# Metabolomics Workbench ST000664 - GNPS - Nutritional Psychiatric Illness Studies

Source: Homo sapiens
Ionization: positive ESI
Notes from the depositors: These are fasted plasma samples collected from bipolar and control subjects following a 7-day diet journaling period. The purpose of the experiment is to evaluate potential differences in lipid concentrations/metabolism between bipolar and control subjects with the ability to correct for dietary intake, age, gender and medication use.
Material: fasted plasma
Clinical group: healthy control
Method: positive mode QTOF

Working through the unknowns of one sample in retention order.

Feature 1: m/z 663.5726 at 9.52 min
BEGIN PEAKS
1) (175.147,418)
2) (203.177,429)
3) (277.217,1282) (C18H29O2+)
4) (295.225,3220)
5) (369.351,10000) (C27H45+)
6) (495.269,846)
7) (551.320,713)
8) (607.375,584)
9) (663.568,6895) (precursor)
END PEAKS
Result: Best ion formula, uncertain: C45H75O3+. This ion alone may not settle the call. Estimated probability 0.87.

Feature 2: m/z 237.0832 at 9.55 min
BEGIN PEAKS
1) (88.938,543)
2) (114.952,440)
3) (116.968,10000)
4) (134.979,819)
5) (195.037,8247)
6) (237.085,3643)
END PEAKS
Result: Reads as calcium adduct ion (CaC8H21O3S+). Estimated probability 0.93.

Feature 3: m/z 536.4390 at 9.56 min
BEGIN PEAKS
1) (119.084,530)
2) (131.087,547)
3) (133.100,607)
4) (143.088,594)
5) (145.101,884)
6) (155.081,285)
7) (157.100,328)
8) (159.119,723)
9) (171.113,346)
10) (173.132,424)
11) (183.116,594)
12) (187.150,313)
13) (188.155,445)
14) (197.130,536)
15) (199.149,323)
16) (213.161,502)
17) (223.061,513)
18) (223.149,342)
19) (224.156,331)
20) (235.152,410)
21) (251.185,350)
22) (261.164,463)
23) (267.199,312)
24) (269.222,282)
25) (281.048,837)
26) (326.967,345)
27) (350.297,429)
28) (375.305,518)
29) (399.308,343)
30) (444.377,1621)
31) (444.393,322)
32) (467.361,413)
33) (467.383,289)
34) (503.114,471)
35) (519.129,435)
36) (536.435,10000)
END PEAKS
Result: Low-mass fragments fit 145.101 C11H13+, 131.087 C10H11+.

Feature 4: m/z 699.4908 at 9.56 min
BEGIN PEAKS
1) (59.062,103)
2) (341.303,699)
3) (342.314,831)
4) (369.355,110) (C27H45+)
5) (397.364,129)
6) (398.375,372)
7) (429.234,148)
8) (447.251,91) (C22H40O7P+)
9) (579.531,1991)
10) (601.518,1965) (C39H69O4+ (H3PO4 lost))
11) (601.561,211)
12) (664.617,179)
13) (664.635,670)
14) (682.580,187)
15) (699.493,10000) (precursor)
END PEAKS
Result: Best ion formula, uncertain: C39H72O8P+. This scan alone may not settle the call. Estimated probability 0.54.

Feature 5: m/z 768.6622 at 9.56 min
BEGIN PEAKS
1) (121.102,175) (C9H13+)
2) (135.118,331)
3) (149.133,254) (C11H17+)
4) (151.076,1260) (C9H11O2+)
5) (163.150,319)
6) (177.161,247)
7) (184.072,699)
8) (189.160,210)
9) (191.107,1115) (C12H15O2+)
10) (191.181,185) (C14H23+)
11) (205.121,488)
12) (217.196,168) (C16H25+)
13) (219.139,246) (C14H19O2+)
14) (233.225,205) (C17H29+)
15) (245.232,210)
16) (259.242,235) (C19H31+)
17) (271.245,163)
18) (287.197,266)
19) (301.289,224) (C22H37+)
20) (313.292,204)
21) (369.357,172)
22) (397.303,223)
23) (397.317,377)
24) (397.384,257) (C29H49+)
25) (465.375,182) (C32H49O2+)
26) (477.438,363)
27) (533.443,291)
28) (545.435,197) (C38H57O2+)
29) (545.511,185) (C40H65+)
30) (601.484,377) (C41H63NO2+•)
31) (627.498,174)
32) (627.529,298)
33) (669.566,218) (C47H73O2+ (C6H13N lost))
34) (709.513,185)
35) (751.638,3276) (C53H83O2+ (NH3 lost))
36) (768.665,10000) (precursor)
END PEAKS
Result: Ion C53H86NO2+, likely [M+NH4]+ of C53H82O2; structure open. Class: Prenol lipids. Estimated probability 0.72.
Ranked candidates for C53H82O2 [M+NH4]+: 30% plastochromanol 8, CC(C)=CCCC(C)=CCCC(C)=CCCC(C)=CCCC(C)=CCCC(C)=CCCC(C)=CCCC(C)=CCCC1(C)CCc2cc(O)c(C)c(C)c2O1; 17% plastoquinol-9, CC(C)=CCCC(C)=CCCC(C)=CCCC(C)=CCCC(C)=CCCC(C)=CCCC(C)=CCCC(C)=CCCC(C)=CCc1cc(O)c(C)c(C)c1O; 53% not listed

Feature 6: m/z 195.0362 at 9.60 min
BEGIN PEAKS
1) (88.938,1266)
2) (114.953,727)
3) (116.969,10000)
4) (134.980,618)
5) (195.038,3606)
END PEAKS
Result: Reads as inorganic or metal-containing ion. Estimated probability 0.80.

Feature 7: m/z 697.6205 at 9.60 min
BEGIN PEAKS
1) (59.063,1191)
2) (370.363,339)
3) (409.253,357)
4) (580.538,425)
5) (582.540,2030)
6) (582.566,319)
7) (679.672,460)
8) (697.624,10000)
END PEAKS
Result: Reads as inorganic or metal-containing ion. This scan alone may not settle the call. Estimated probability 0.78.

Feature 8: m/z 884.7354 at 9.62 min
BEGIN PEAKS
1) (573.487,5078) (C37H65O4+)
2) (575.501,5327) (C37H67O4+)
3) (599.502,317) (C39H67O4+)
4) (601.514,409)
5) (867.703,1753)
6) (884.732,10000) (precursor)
END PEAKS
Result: Best ion formula, uncertain: C55H98NO7+.
